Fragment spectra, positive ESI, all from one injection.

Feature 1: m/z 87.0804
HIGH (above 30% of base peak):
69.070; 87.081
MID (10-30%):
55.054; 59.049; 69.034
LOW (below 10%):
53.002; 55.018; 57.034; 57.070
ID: C5H11O+; most likely C5H10O as [M+H]+. No structure assigned. A better scan would help confirm this. Confidence 0.92. Observed at 414 s. Energy setting: 60.
Annotated peaks: 55.054 C4H7+ loss of CH4O; 57.034 C3H5O+ loss of C2H6; 57.070 C4H9+ loss of CH2O; 59.049 C3H7O+ loss of C2H4; 69.070 C5H9+ loss of H2O; 87.081 precursor
Chance of each structure for C5H10O [M+H]+: Cyclopentanol, OC1CCCC1 (0.23); 2-Methyltetrahydrofuran, CC1CCCO1 (0.05); Isoprenol, C=C(C)CCO (0.04); Tetrahydropyran, C1CCOCC1 (0.03); something else (0.65)

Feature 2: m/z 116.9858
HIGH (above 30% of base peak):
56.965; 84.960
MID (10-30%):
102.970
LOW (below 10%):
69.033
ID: Likely inorganic or metal-containing ion. Confidence 0.80. Observed at 415 s. Energy setting: 60.

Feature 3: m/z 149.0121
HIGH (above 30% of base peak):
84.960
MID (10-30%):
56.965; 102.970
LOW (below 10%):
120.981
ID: Probably not a sample metabolite as such: calcium adduct ion, CaC3H9O4+. Confidence 0.96. Observed at 415 s. Energy setting: 60.

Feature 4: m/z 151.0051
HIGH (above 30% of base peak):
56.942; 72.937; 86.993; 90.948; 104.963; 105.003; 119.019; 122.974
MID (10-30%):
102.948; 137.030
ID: Likely inorganic or metal-containing ion. Confidence 0.80. The spectrum may be mixed. Observed at 415 s. Energy setting: 60.

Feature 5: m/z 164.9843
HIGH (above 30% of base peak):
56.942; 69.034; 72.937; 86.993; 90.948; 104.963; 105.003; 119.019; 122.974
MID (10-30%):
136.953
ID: Likely inorganic or metal-containing ion. Confidence 0.80. Observed at 416 s. Energy setting: 60.

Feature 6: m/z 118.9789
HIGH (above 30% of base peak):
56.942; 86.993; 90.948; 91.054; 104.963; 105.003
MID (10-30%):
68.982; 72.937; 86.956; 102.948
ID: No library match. No confident formula. Precursor loses C2H4 to 90.948, C2H6O to 72.937. Observed at 416 s. Energy setting: 60.

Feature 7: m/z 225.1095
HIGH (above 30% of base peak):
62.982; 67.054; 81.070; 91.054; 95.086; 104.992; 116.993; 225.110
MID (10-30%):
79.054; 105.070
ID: Tentative composition C10H18NaO4+. Confidence 0.76. Observed at 416 s. Energy setting: 60.
Annotated peaks: 67.054 C5H7+; 79.054 C6H7+; 81.070 C6H9+; 91.054 C7H7+; 95.086 C7H11+; 105.070 C8H9+; 225.110 precursor
Chance of each structure for C10H18O4 [M+Na]+: Sebacic acid, O=C(O)CCCCCCCCC(=O)O (0.11); something else (0.89)

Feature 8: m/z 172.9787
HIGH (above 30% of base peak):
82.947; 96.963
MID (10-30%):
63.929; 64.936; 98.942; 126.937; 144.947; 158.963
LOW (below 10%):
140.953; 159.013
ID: Likely inorganic or metal-containing ion. Confidence 0.80. Observed at 417 s. Energy setting: 60.

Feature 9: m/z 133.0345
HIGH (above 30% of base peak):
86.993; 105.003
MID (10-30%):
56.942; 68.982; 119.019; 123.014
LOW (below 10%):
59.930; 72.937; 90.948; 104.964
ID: Probably not a sample metabolite as such: magnesium adduct ion, MgC3H9O4+. Confidence 0.97. Observed at 417 s. Energy setting: 60.

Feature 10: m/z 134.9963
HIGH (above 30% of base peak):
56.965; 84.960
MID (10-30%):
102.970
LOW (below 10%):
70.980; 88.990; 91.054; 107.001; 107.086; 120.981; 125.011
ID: Probably not a sample metabolite as such: calcium adduct ion, CaC2H7O4+. Confidence 0.78. Observed at 417 s. Energy setting: 60.

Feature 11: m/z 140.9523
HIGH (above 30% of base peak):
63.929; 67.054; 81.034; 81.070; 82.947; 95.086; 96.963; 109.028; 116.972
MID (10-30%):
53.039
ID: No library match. No confident formula. Precursor loses CO2 to 96.963. Observed at 417 s. Energy setting: 60.

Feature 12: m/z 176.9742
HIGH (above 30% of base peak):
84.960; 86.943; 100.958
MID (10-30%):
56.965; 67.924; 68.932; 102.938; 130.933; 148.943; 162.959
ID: Likely inorganic or metal-containing ion. Confidence 0.80. Observed at 418 s. Energy setting: 60.

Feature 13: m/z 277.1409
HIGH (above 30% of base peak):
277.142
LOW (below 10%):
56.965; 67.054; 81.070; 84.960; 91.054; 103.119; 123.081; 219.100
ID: Tentative composition C14H22NaO4+. A better scan would help confirm this. Confidence 0.72. Observed at 418 s. Energy setting: 60.
Annotated peaks: 67.054 C5H7+; 81.070 C6H9+; 91.054 C7H7+; 123.081 C8H11O+; 219.100 C11H16NaO3+ loss of C3H6O; 277.142 precursor

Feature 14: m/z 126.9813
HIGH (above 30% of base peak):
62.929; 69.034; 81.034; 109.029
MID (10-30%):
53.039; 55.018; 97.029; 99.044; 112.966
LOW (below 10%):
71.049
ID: Probably not a sample metabolite as such: copper adduct ion, CuC2H8O2+. A better scan would help confirm this. Confidence 0.92. The spectrum may be mixed. Observed at 419 s. Energy setting: 60.

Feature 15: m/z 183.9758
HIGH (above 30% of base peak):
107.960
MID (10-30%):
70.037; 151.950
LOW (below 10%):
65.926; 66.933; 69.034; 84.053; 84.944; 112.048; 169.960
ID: Likely inorganic or metal-containing ion. Confidence 0.80. Observed at 419 s. Energy setting: 60.

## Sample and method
Species: Cormus domestica
Instrument: Thermo Q Exactive Orbitrap
Study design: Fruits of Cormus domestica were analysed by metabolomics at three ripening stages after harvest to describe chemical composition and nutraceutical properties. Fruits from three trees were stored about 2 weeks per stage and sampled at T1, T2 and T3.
Method: positive mode, data-dependent top5 MS2
Material: fruit
Time: T2 (ripening stage 2)
Extract: ethanol:water 4:1
Sample: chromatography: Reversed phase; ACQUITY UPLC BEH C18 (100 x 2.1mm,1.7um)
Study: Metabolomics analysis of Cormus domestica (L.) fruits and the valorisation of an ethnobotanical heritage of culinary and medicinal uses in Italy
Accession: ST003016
